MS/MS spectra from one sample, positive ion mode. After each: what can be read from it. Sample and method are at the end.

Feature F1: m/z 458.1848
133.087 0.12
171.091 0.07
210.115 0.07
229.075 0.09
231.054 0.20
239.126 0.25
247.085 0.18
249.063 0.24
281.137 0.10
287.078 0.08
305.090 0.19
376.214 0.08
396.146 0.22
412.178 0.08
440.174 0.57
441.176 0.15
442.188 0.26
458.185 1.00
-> Ranked ion formulas (unconfirmed): C24H29ClN3O4+ 0.24. Mass differences fit H2O to 440.174, CH2O2 to 412.178. By mass alone: 133.087 C6H13O3+. Possible markers: 133.087 (polyethylene glycol unit). Retention time: 179 s.

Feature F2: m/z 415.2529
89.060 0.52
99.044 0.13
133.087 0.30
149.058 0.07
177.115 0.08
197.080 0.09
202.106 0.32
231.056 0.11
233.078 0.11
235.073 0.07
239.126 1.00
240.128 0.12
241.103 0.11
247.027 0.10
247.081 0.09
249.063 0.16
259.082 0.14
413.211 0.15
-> The ion is C18H39O10+. Some main peaks are unassigned, so the spectrum may be mixed. Retention time: 180 s.

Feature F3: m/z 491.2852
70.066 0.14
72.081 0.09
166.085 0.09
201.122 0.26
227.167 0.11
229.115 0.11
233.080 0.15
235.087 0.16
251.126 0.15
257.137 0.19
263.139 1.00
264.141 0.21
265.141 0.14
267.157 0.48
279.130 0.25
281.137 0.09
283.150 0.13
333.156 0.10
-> By mass alone: 72.081 C4H10N+, 70.066 C4H8N+. Retention time: 184 s.

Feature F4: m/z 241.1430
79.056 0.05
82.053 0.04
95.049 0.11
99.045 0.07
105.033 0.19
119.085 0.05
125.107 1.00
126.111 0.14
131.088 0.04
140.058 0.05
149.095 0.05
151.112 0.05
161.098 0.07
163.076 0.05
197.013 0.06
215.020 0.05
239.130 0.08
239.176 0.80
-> Best ion formula, uncertain: C13H21O4+. This spectrum alone may not be enough to confirm it. Some main peaks are unassigned, so the spectrum may be mixed. Retention time: 192 s.

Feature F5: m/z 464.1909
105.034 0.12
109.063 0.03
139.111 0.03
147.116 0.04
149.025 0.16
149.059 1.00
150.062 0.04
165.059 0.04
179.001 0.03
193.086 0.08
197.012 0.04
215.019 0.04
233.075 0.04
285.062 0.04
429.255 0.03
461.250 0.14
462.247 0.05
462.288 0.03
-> Likely formula C23H26O9 ([M+NH4]+, ion C23H30NO9+). Class: Benzene and substituted derivatives. This scan alone may not settle the call. Estimated probability 0.86. Retention time: 309 s.
Peak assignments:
- 285.062 C12H13O8+ (loss of C11H17NO)
- 215.019 C8H7O7+
- 193.086 C11H13O3+
- 149.059 C9H9O2+
- 105.034 C7H5O+
Chance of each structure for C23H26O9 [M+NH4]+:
- O=C(OCCOCCOC(=O)c1ccccc1C(=O)OCCOCCO)c1ccccc1 (in silico) 18%
- none of these 82%

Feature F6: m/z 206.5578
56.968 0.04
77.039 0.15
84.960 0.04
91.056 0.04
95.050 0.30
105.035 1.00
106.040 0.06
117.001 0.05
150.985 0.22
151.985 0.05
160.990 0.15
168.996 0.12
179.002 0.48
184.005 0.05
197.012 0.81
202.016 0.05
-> Unassigned. Retention time: 359 s.

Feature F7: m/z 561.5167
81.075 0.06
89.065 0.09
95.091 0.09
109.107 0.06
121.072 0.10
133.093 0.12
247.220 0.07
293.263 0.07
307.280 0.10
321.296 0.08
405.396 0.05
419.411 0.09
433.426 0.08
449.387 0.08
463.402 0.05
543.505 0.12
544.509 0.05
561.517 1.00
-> Mass differences fit H2O to 543.505. Retention time: 414 s.

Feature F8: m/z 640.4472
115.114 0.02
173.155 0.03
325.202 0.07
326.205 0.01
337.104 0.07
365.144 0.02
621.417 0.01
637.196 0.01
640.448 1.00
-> Ranked ion formulas (unconfirmed): C32H68NO7P2+ 0.19. By mass alone: 173.155 C10H21O2+. Retention time: 599 s.

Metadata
Source: Homo sapiens
Instrument: maXis
Preparation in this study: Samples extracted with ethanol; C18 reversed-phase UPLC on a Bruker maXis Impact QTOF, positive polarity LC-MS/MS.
Clinical group: healthy late preterm infant
Material: oral cavity swab
Method: C18 RP-UPLC maXis Impact positive mode
Accession: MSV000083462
